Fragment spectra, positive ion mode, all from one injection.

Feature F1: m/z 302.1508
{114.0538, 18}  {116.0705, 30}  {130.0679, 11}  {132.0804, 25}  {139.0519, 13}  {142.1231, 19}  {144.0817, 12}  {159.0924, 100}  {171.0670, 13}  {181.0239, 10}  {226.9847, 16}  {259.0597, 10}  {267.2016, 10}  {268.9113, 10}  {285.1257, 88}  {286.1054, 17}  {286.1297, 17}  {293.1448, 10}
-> Mass differences fit NH3 to 285.1257. Tentative formulas, best first: C16H20N3O3+ 0.95. Top candidate: [M+H]+ of C16H19N3O3. Under C16H20N3O3+: peaks explained: 285.1257 C16H17N2O3+, 159.0924 C10H11N2+, 144.0817 C10H10N+, 142.1231 C8H16NO+, 139.0519 C6H7N2O2+, 132.0804 C9H10N+, 116.0705 C5H10NO2+. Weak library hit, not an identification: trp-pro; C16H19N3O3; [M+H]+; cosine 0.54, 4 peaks. Retention time: 139 s.

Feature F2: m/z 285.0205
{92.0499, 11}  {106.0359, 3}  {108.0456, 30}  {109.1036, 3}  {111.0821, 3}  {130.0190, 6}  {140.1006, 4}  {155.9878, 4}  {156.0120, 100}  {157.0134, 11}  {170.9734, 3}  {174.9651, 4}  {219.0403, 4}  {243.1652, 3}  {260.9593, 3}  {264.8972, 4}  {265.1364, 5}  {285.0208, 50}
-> [M+H]+ of C10H9ClN4O2S, probably Sulfachloropyridazine, Nc1ccc(S(=O)(=O)Nc2ccc(Cl)nn2)cc1. Class: Benzene and substituted derivatives. Estimated probability 0.86. Retention time: 151 s.
Peak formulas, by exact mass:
- m/z 92.0499 C6H6N+ (*c1ccc(N)cc1)
- m/z 108.0456 C6H6NO+
- m/z 156.0120 C6H6NO2S+ (*S(=O)(=O)c1ccc(N)cc1)
- m/z 285.0208 precursor
Possible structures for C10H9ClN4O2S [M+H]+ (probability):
- Sulfachloropyridazine, Nc1ccc(S(=O)(=O)Nc2ccc(Cl)nn2)cc1, p=86%
- Sulfaclozine, Nc1ccc(S(=O)(=O)Nc2cncc(Cl)n2)cc1, p=4%
- something else, p=10%

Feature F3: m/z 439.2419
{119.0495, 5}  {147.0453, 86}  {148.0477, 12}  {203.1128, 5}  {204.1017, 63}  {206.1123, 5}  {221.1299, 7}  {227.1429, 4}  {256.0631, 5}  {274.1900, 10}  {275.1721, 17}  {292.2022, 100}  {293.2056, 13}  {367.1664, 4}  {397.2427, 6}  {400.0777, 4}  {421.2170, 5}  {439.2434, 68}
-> Tentative composition C25H32N3O4+. The selected precursor is its M+1 isotope peak. Estimated probability 0.56. Retention time: 162 s.

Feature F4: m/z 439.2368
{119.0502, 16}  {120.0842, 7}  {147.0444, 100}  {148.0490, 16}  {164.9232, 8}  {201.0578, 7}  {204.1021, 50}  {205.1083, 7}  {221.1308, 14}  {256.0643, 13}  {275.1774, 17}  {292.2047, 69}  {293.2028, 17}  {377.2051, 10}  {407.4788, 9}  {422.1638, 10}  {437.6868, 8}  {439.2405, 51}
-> Tentative composition C24H31N4O4+. A better scan would help confirm this. Estimated probability 0.57. Retention time: 163 s.
Peak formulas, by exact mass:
- m/z 119.0502 C8H7O+
- m/z 147.0444 C9H7O2+
- m/z 204.1021 C12H14NO2+
- m/z 221.1308 C12H17N2O2+
- m/z 275.1774 C16H23N2O2+
- m/z 293.2028 C20H25N2+
- m/z 439.2405 precursor

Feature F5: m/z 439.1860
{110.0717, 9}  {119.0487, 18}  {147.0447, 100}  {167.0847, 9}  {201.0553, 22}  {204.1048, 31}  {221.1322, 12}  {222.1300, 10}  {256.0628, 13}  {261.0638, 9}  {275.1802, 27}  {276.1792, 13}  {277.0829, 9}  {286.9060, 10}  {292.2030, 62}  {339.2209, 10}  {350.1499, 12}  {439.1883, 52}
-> Tentative composition C24H27N2O6+. A better scan would help confirm this. Estimated probability 0.72. Retention time: 164 s.
Peak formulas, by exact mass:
- m/z 119.0487 C8H7O+
- m/z 147.0447 C9H7O2+
- m/z 201.0553 C12H9O3+
- m/z 221.1322 C17H17+
- m/z 222.1300 C16H16N+
- m/z 256.0628 C14H10NO4+
- m/z 275.1802 C21H23+
- m/z 277.0829 C13H13N2O5+
- m/z 350.1499 C17H22N2O6+•
- m/z 439.1883 precursor

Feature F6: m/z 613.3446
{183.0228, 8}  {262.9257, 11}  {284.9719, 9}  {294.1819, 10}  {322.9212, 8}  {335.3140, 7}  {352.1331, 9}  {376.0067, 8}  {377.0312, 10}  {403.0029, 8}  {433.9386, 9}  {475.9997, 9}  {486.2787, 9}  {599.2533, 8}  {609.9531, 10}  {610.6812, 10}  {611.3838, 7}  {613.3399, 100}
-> Tentative composition C26H54NaO14+. Another ion of the same compound would help confirm this. Retention time: 168 s.

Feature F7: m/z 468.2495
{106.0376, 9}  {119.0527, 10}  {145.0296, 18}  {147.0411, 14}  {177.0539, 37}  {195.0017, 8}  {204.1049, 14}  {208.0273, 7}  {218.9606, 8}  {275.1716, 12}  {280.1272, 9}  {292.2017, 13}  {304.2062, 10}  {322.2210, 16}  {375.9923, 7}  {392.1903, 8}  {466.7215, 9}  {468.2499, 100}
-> C26H34N3O5+; most likely C26H33N3O5 as [M+H]+. No structure assigned. Retention time: 169 s.

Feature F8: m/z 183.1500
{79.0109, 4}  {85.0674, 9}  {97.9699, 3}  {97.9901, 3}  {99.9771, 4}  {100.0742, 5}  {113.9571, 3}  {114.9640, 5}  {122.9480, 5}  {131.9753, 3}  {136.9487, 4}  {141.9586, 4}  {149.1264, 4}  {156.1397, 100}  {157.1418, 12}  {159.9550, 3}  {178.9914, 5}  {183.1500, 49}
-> C10H19N2O+; most likely C10H18N2O as [M+H]+. No structure assigned. A better scan would help confirm this. Estimated probability 0.92. Retention time: 182 s.
Peak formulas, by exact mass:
- m/z 156.1397 C9H18NO+ loss of HCN
- m/z 183.1500 precursor

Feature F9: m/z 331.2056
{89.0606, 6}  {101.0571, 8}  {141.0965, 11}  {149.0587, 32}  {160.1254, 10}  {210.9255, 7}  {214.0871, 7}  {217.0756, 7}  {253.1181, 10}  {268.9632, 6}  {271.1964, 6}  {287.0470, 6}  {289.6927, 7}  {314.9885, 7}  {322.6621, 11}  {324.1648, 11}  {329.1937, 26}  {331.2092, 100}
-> Small ions: 89.0606 C4H9O2+. Commonly read as 89.0606 (polyethylene glycol unit), though other structures fit. Retention time: 186 s.

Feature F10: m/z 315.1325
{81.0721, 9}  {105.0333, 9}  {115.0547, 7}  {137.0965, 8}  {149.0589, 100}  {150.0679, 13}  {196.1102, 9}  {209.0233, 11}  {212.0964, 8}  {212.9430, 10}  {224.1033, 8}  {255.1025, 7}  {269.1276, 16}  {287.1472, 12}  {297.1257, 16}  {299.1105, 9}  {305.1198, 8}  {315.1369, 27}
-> Tentative composition C17H19N2O4+. A better scan would help confirm this. Retention time: 199 s.

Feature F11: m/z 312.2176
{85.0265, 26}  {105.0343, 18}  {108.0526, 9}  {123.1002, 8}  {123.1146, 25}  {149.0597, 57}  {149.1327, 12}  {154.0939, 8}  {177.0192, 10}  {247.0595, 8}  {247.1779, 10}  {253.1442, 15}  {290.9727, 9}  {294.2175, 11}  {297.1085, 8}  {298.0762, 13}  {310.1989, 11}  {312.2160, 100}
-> Tentative composition C17H30NO4+. Retention time: 203 s.

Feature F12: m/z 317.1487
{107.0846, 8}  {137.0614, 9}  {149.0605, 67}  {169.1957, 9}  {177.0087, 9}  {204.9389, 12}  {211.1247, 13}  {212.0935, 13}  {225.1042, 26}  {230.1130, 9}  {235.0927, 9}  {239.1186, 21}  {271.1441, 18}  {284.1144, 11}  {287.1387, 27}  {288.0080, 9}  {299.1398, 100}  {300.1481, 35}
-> C17H21N2O4+; most likely C17H20N2O4 as [M+H]+. No structure assigned. A better scan would help confirm this. Estimated probability 0.75. Retention time: 222 s.
Peak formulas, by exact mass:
- m/z 137.0614 C8H9O2+
- m/z 149.0605 C9H9O2+
- m/z 211.1247 C14H15N2+
- m/z 212.0935 C10H14NO4+
- m/z 225.1042 C14H13N2O+ loss of C3H8O3
- m/z 239.1186 C15H15N2O+ loss of C2H6O3
- m/z 271.1441 C16H19N2O2+ loss of CH2O2
- m/z 287.1387 C16H19N2O3+ loss of CH2O
- m/z 299.1398 C17H19N2O3+ loss of H2O
- m/z 300.1481 C17H20N2O3+•

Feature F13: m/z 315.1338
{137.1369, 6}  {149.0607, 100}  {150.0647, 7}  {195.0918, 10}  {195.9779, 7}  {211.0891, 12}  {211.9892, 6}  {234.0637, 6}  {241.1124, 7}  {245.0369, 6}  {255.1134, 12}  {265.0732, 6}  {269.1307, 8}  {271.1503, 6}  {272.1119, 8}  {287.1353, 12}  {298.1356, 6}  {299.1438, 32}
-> Tentative composition C17H19N2O4+. Estimated probability 0.57. Retention time: 229 s.
Peak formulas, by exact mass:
- m/z 149.0607 C9H9O2+
- m/z 195.0918 C13H11N2+
- m/z 255.1134 C15H15N2O2+ loss of C2H4O2
- m/z 269.1307 C16H17N2O2+ loss of CH2O2

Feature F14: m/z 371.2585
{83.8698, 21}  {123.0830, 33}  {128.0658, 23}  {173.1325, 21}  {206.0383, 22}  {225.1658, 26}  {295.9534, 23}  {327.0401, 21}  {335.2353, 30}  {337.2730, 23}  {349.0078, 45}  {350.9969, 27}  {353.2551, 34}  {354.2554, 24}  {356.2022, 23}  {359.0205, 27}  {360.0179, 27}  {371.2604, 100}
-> Tentative composition C24H35O3+. Much of the strong signal is not assigned to this ion. Retention time: 231 s.

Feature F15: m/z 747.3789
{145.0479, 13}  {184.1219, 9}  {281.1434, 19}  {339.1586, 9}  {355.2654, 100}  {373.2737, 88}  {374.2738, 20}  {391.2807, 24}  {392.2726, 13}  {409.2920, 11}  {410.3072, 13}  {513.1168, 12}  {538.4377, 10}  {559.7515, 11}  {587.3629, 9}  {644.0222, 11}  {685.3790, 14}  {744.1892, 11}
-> C36H59O16+; most likely C36H58O16 as [M+H]+. No structure assigned. A better scan would help confirm this. Estimated probability 0.75. Retention time: 231 s.
Peak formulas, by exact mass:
- m/z 339.1586 C21H23O4+
- m/z 355.2654 C24H35O2+
- m/z 373.2737 C24H37O3+
- m/z 392.2726 C27H36O2+•
- m/z 409.2920 C31H37+
- m/z 410.3072 C24H42O5+•
- m/z 685.3790 C35H57O13+ loss of CH2O3

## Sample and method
Species: Homo sapiens
Mass spectrometer: impact
Time: day 0
Method: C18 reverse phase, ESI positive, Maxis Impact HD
Material: feces
Extract: ethanol-water (9:1)
Clinical group: healthy
Title: Malawi Legume Study
Accession: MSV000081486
